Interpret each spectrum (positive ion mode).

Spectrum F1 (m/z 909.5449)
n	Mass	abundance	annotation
1	146.9817	27
2	158.9641	21
3	184.0728	140	C9H12O4+•
4	226.9518	27
5	265.0107	37
6	283.0192	1000	C6H13NaO9P+
7	284.0213	93
8	285.0240	21
9	295.1483	20
10	336.9269	26
11	341.3058	73	C21H41O3+
12	342.3062	26
13	430.9213	20
14	597.4850	31
15	623.3175	21
16	627.5328	159	C39H72NaO4+
17	628.5332	57
18	649.5187	225
19	650.5198	111
20	780.5533	79
21	781.5414	23
22	909.5468	368	C47H83NaO13P+ precursor
Annotation: A weak lead: PI 38:4, C47H83O13P, [M+Na]+. Elutes at 490 s.

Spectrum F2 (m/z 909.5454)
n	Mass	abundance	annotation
1	184.0752	196
2	283.0198	1000	C6H13NaO9P+
3	284.0244	104
4	285.0241	40
5	325.2128	129
6	326.2114	48
7	341.3078	57
8	627.4315	83
9	627.5353	121
10	628.5359	66
11	649.5131	169
12	650.5181	100
13	721.4708	23
14	907.5596	24
15	909.5421	319	C47H83NaO13P+ precursor
Annotation: Likely formula C47H83O13P ([M+Na]+, ion C47H83NaO13P+). Elutes at 483 s.

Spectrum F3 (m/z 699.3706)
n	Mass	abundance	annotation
1	95.0843	44
2	184.0749	263
3	226.9567	40
4	267.2694	81	C18H35O+
5	341.3108	59
6	439.3443	1000	C26H47O5+
7	440.3459	270
8	441.3477	97
9	463.3408	59
Annotation: A weak lead: PI 23:1;O, C32H59O14P, [M+H]+. Elutes at 433 s.

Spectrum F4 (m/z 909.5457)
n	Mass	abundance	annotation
1	97.0650	40
2	146.9812	55	C2H5NaO4P+
3	158.9635	59
4	184.0734	267	C9H12O4+•
5	226.9494	90
6	264.9301	39
7	283.0198	1000	C6H13NaO9P+
8	284.0235	130
9	286.9875	42
10	341.3170	35
11	597.4904	36
12	625.2707	32
13	627.5327	136	C39H72NaO4+
14	628.5391	49
15	629.5510	36
16	649.5134	197
17	650.5194	128
18	651.5366	42
19	667.5324	33
20	780.5519	127
21	781.5592	101
22	909.5442	410	C47H83NaO13P+ precursor
Annotation: Likely formula C47H83O13P ([M+Na]+, ion C47H83NaO13P+). This scan alone may not settle the call. Elutes at 467 s.

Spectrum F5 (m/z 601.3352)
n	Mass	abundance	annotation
1	98.9845	42	H4O4P+
2	155.0108	167	C3H8O5P+
3	173.0216	34
4	261.0373	27
5	267.2698	25
6	335.0751	21
7	341.3056	1000	C21H41O3+
8	342.3091	252
9	343.3114	26
Annotation: Likely the lipid LPI 18:0 (C27H53O12P, [M+H]+). Elutes at 411 s.

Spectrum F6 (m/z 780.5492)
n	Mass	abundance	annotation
1	86.0967	23
2	146.9823	165	C2H5NaO4P+
3	184.0733	1000
4	185.0762	48
5	575.5052	44	C37H67O4+
6	597.4850	111
7	598.4872	43
8	721.4774	101	C39H71NaO8P+
9	722.4840	58
10	780.5499	149	C42H80NNaO8P+ precursor
Annotation: Ion formula probably C42H80NNaO8P+. Elutes at 492 s.

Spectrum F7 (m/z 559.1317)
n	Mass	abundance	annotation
1	216.9237	15
2	223.0643	11
3	225.0586	10	C11H13O3S+
4	227.0383	11
5	267.0042	8
6	285.0099	11	C8H13O7S2+
7	357.0676	17
8	512.9145	11
9	559.1299	1000	C25H27N4O7S2+ precursor
Annotation: Ion formula probably C25H27N4O7S2+. This scan alone may not settle the call. Elutes at 508 s.
Ranked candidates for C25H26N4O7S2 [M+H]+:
  COc1cccc(C=NNC(=O)C2CN(S(=O)(=O)c3ccccc3)CCN2S(=O)(=O)c2ccccc2)c1O (0.25)
  other (0.75)

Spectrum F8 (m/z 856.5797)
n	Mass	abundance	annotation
1	86.0979	85
2	146.9817	663	C2H5NaO4P+
3	184.0736	516
4	226.9534	89
5	310.9301	60
6	513.2424	76
7	649.5231	71
8	650.5145	60
9	651.5345	168
10	652.5378	98
11	671.5009	507
12	672.5073	307
13	673.5192	870
14	674.5197	459
15	675.5229	104
16	795.4919	399
17	796.4924	221
18	797.5066	894
19	798.5158	362	C45H76NaO8P+•
20	799.5146	104	C44H75NNaO8P+•
21	854.5660	464
22	856.5811	1000	C48H84NNaO8P+ precursor
Annotation: Composition C48H84NNaO8P+; not identified further. This scan alone may not settle the call. Elutes at 544 s.

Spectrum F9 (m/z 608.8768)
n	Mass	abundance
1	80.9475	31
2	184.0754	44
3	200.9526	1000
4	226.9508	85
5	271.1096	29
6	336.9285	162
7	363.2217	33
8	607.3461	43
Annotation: Reads as inorganic or metal-containing ion. Elutes at 562 s.

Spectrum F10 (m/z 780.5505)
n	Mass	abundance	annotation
1	86.0946	25
2	125.0002	21
3	146.9826	152	C2H5NaO4P+
4	184.0734	1000
5	185.0775	33
6	575.4976	27
7	576.5081	22
8	597.4879	127
9	598.4880	77
10	721.4813	161	C39H71NaO8P+
11	722.4764	68	C38H70NNaO8P+
12	780.5487	201	C42H80NNaO8P+ precursor
Annotation: Ion formula probably C42H80NNaO8P+. Elutes at 428 s.

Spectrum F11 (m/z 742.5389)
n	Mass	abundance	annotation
1	121.1031	50
2	123.1171	51	C9H15+
3	146.9816	71
4	149.1316	47
5	164.0084	89
6	184.0764	217	C12H10NO+
7	200.9517	81
8	216.9338	62
9	226.9517	149
10	251.1326	53
11	262.9245	48
12	264.9291	51
13	313.2740	128	C19H37O3+
14	336.9211	77
15	337.2818	71
16	598.4913	73
17	599.5016	247
18	600.5083	102
19	601.5198	1000	C39H69O4+
20	602.5188	349
21	603.5321	418
22	604.5296	48	C38H70NO4+
Annotation: Composition C41H77NO8P+; not identified further. This scan alone may not settle the call. Elutes at 499 s.

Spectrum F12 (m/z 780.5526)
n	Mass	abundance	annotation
1	86.0969	50	C5H12N+
2	146.9818	179	C2H5NaO4P+
3	184.0736	1000
4	185.0776	55
5	575.5053	81	C37H67O4+
6	576.5042	28
7	597.4852	164
8	598.4905	82
9	721.4780	164	C39H71NaO8P+
10	722.4854	42
11	723.4847	23
12	780.5505	199	C42H80NNaO8P+ precursor
Annotation: Ion formula probably C42H80NNaO8P+. Elutes at 462 s.

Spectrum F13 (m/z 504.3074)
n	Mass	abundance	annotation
1	83.0862	21
2	85.1016	31
3	95.0853	82	C7H11+
4	99.1166	34
5	111.1149	22
6	120.9661	331
7	138.9787	32
8	145.9970	28
9	164.0085	330	C2H8NNaO4P+
10	195.0044	66
11	267.2696	24
12	285.2808	70
13	341.3057	1000	C21H41O3+
14	342.3090	166
15	363.2787	37
16	461.2643	427	C21H43NaO7P+
17	462.2671	132
18	504.3138	39
Annotation: Likely the lipid LPE 18:0 (C23H48NO7P, [M+Na]+). Elutes at 413 s.

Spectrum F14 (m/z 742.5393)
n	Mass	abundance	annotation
1	81.0714	53
2	83.0874	53
3	109.0989	58
4	121.1016	87	C9H13+
5	184.0726	240	C9H12O4+•
6	200.9513	184
7	216.9233	74
8	226.9530	80
9	263.2393	45
10	306.2840	62
11	307.2794	44
12	313.2754	91	C19H37O3+
13	336.9282	87
14	404.9100	124
15	437.1874	45
16	598.4822	56
17	599.5016	183
18	600.5100	141
19	601.5196	1000	C39H69O4+
20	602.5259	448
21	603.5322	461
22	604.5403	72
Annotation: Composition C41H77NO8P+; not identified further. This scan alone may not settle the call. Elutes at 501 s.

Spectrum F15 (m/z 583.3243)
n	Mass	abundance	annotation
1	81.0719	57
2	85.1015	112	C6H13+
3	98.9853	96	H4O4P+
4	109.1016	103	C8H13+
5	124.9358	68
6	155.0112	1000	C3H8O5P+
7	155.0651	53
8	167.9781	132
9	184.0733	177	C9H12O4+•
10	267.2707	89
11	313.2685	108
12	341.3048	652	C21H41O3+
13	342.3123	175
14	421.2683	55
15	437.2038	52
16	526.2902	489
17	527.2902	139
18	565.3191	49
Annotation: Likely the lipid LPI 18:0 (C27H53O12P, [M+H-H2O]+). Elutes at 413 s.

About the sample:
Organism: Mus musculus
Mass spectrometer: maXis
Preparation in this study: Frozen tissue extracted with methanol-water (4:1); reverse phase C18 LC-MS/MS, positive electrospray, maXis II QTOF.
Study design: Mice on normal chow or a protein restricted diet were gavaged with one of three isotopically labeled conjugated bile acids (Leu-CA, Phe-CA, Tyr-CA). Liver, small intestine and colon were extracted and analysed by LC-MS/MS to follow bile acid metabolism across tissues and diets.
Sex: male
Latitude and longitude as deposited: 32.88 N, 117.23 W
Material: liver
Extract: methanol-water (4:1)
Method: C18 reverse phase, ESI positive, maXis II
Medium: normal chow
Treatment: gavage of labeled Phe-CA
Title: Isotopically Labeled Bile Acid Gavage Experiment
